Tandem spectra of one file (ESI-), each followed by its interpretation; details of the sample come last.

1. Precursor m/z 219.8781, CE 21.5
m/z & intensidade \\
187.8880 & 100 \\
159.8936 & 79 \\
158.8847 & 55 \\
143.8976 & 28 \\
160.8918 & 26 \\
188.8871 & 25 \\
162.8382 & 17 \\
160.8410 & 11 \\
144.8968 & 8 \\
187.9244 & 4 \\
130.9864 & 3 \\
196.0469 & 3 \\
Reads as inorganic or metal-containing ion. Estimated probability 0.80. It comes off at 37.4 min.

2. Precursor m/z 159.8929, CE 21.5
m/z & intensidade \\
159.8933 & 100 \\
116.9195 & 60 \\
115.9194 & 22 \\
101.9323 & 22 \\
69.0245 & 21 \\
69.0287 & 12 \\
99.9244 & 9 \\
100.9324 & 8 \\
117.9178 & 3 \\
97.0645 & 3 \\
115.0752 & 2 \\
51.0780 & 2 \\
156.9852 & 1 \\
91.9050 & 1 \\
Reads as inorganic or metal-containing ion. Estimated probability 0.80. The spectrum may be mixed. It comes off at 37.4 min.

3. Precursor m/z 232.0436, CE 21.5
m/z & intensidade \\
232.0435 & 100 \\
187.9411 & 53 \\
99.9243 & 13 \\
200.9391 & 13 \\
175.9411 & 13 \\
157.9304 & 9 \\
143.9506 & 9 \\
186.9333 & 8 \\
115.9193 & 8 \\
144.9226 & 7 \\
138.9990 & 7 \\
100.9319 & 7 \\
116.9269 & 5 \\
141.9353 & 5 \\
Reads as inorganic or metal-containing ion. Estimated probability 0.80. The spectrum may be mixed. It comes off at 37.4 min.

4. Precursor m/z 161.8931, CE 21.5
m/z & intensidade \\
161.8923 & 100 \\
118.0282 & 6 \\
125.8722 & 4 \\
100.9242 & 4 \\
Reads as inorganic or metal-containing ion. A better scan would help confirm this. Estimated probability 0.78. The spectrum may be mixed. It comes off at 37.4 min.

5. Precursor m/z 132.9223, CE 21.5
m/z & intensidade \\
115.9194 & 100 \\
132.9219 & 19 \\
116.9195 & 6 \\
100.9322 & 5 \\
Reads as inorganic or metal-containing ion. A better scan would help confirm this. Estimated probability 0.57. It comes off at 37.4 min.

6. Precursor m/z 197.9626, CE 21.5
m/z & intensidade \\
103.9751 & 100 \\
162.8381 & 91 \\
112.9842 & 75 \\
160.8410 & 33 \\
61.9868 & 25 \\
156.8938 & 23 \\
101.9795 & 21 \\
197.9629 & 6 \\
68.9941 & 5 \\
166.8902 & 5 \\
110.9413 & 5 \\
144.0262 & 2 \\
Reads as inorganic or metal-containing ion. Estimated probability 0.80. The spectrum may be mixed. It comes off at 37.4 min.

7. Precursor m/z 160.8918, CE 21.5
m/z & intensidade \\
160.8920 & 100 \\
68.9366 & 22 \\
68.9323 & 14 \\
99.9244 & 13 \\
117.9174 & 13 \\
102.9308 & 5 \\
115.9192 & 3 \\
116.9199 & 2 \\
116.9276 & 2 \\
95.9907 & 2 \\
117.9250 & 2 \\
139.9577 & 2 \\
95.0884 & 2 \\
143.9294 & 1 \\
Reads as inorganic or metal-containing ion. Estimated probability 0.80. The spectrum may be mixed. It comes off at 37.5 min.

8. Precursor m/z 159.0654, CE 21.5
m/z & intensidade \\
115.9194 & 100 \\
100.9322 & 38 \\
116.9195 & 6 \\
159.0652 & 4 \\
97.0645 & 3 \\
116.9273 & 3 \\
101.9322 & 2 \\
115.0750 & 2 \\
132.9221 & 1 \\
Reads as inorganic or metal-containing ion. Estimated probability 0.80. The spectrum may be mixed. It comes off at 37.5 min.

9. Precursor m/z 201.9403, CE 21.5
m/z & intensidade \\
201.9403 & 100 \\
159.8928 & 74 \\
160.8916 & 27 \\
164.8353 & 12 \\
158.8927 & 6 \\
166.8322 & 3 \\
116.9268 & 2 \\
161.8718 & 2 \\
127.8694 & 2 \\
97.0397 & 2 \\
Reads as inorganic or metal-containing ion. Estimated probability 0.80. It comes off at 37.5 min.

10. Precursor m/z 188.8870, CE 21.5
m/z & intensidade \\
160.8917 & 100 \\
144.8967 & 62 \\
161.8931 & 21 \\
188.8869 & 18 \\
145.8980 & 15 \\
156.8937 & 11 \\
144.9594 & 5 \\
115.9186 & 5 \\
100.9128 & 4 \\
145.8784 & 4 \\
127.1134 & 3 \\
Reads as inorganic or metal-containing ion. Estimated probability 0.80. It comes off at 37.5 min.

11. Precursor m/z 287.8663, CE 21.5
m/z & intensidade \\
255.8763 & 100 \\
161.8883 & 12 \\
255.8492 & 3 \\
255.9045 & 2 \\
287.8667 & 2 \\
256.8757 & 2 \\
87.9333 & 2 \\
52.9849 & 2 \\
Reads as inorganic or metal-containing ion. A better scan would help confirm this. Estimated probability 0.78. It comes off at 37.5 min.

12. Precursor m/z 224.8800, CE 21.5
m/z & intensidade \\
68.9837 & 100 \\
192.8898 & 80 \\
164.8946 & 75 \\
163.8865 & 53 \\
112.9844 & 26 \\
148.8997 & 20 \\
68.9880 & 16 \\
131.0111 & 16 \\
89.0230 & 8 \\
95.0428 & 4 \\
Reads as inorganic or metal-containing ion. Estimated probability 0.80. It comes off at 37.5 min.

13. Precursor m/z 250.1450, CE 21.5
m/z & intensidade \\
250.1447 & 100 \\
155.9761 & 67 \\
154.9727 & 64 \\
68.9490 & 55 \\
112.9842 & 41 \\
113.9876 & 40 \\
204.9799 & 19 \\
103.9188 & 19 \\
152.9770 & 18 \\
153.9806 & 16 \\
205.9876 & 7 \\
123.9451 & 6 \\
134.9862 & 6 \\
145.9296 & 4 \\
Reads as inorganic or metal-containing ion. Estimated probability 0.80. The spectrum may be mixed. It comes off at 37.5 min.

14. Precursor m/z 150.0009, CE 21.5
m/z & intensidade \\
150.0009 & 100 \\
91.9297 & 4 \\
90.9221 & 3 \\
Reads as inorganic or metal-containing ion. A better scan would help confirm this. Estimated probability 0.77. It comes off at 37.5 min.

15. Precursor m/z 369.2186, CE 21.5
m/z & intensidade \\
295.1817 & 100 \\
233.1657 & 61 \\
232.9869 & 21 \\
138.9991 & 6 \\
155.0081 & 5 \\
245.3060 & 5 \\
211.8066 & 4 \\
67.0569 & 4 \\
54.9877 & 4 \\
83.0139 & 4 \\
Formula candidates: C22H29N2O3-, score 0.84. Top candidate: [M-H]- of C22H30N2O3. Under C22H29N2O3-: fragments: 295.1817 C19H23N2O-, 233.1657 C14H21N2O-. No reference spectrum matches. It comes off at 37.5 min.

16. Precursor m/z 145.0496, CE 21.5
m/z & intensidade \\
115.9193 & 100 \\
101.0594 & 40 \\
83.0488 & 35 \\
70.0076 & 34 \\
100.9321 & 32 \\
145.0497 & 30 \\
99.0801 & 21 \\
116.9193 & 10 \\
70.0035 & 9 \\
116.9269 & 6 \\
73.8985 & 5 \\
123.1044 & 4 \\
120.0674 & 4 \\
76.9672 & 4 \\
Reads as inorganic or metal-containing ion. A better scan would help confirm this. Estimated probability 0.78. The spectrum may be mixed. It comes off at 37.5 min.

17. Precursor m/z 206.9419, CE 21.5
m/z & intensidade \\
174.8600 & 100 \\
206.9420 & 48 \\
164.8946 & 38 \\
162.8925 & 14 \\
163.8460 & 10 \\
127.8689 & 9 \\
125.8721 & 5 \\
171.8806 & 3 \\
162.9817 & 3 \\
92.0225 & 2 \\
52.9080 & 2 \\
Reads as inorganic or metal-containing ion. Estimated probability 0.80. The spectrum may be mixed. It comes off at 37.5 min.

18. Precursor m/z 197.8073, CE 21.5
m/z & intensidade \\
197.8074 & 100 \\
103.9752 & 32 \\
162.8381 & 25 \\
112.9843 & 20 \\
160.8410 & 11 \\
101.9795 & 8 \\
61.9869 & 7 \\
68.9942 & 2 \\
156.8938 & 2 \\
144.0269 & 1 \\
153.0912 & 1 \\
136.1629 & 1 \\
Reads as inorganic or metal-containing ion. Estimated probability 0.80. It comes off at 37.6 min.

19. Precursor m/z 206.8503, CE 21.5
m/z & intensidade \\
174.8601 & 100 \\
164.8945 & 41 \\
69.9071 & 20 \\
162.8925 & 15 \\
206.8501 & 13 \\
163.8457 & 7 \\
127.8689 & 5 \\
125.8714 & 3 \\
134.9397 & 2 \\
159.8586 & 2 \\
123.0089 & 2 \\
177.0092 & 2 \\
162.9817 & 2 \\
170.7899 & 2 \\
Reads as inorganic or metal-containing ion. Estimated probability 0.80. The spectrum may be mixed. It comes off at 37.6 min.

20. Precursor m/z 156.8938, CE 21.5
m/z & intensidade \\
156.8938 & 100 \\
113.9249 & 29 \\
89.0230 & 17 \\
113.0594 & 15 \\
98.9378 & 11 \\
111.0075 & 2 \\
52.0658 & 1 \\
Reads as inorganic or metal-containing ion. Estimated probability 0.80. The spectrum may be mixed. It comes off at 37.6 min.

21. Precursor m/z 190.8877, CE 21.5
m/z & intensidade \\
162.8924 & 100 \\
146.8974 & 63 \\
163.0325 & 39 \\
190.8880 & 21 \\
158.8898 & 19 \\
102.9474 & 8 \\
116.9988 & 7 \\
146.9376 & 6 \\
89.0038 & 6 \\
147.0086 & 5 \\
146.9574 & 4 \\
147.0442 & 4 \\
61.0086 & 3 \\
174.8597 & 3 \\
Reads as inorganic or metal-containing ion. Estimated probability 0.80. The spectrum may be mixed. It comes off at 37.6 min.

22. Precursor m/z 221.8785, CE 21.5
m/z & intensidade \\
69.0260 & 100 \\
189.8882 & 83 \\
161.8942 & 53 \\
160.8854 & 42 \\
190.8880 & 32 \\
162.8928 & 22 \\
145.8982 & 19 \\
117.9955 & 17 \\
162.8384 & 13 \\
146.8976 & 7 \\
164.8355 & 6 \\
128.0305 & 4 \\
Reads as inorganic or metal-containing ion. Estimated probability 0.80. It comes off at 37.6 min.

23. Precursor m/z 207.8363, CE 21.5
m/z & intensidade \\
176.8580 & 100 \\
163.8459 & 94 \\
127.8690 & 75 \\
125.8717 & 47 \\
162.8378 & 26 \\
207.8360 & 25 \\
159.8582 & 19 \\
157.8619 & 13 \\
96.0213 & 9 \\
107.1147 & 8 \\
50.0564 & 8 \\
Reads as inorganic or metal-containing ion. Estimated probability 0.80. The spectrum may be mixed. It comes off at 37.6 min.

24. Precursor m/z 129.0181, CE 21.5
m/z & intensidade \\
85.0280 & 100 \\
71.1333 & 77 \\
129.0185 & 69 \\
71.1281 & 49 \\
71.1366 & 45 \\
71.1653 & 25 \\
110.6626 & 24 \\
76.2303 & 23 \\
Reads as inorganic or metal-containing ion. A better scan would help confirm this. Estimated probability 0.78. The spectrum may be mixed. It comes off at 37.6 min.

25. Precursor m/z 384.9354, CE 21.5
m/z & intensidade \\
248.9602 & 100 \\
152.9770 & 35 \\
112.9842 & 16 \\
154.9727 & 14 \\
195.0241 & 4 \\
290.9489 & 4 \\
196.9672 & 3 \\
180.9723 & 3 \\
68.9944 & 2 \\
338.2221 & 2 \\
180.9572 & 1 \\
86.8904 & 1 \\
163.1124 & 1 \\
Reads as inorganic or metal-containing ion. Estimated probability 0.80. It comes off at 37.6 min.

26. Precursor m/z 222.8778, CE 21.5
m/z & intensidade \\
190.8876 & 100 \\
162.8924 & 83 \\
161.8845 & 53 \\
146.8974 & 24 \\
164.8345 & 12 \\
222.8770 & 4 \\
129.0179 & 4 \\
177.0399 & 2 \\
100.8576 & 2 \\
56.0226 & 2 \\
Reads as inorganic or metal-containing ion. Estimated probability 0.80. It comes off at 37.6 min.

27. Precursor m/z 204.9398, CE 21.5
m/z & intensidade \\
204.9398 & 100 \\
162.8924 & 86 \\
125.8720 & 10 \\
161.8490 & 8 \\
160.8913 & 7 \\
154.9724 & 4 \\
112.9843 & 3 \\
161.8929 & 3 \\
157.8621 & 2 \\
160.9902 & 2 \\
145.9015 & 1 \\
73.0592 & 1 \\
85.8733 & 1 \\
Reads as inorganic or metal-containing ion. Estimated probability 0.80. It comes off at 37.6 min.

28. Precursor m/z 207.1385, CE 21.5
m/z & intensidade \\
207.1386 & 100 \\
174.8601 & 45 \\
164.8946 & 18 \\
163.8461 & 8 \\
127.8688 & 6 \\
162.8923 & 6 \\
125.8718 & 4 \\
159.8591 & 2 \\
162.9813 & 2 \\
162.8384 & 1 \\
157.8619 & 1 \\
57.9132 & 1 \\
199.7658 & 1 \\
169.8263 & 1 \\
Reads as inorganic or metal-containing ion. Estimated probability 0.80. The spectrum may be mixed. It comes off at 37.6 min.

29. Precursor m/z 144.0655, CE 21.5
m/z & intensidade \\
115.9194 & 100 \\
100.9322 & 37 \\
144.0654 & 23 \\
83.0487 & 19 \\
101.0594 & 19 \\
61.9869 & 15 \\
Reads as inorganic or metal-containing ion. Estimated probability 0.80. It comes off at 37.6 min.

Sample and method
Sample origin: Solanum lycopersicum
Acquired on: Thermo Q Exactive Plus Orbitrap
Study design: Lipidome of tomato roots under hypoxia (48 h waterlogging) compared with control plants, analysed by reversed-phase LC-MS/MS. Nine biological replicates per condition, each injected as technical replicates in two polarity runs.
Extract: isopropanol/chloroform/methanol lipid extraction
Method: C30 reversed phase, negative mode
Treatment: control (no waterlogging)
Strain: Moneymaker
Material: roots
Project: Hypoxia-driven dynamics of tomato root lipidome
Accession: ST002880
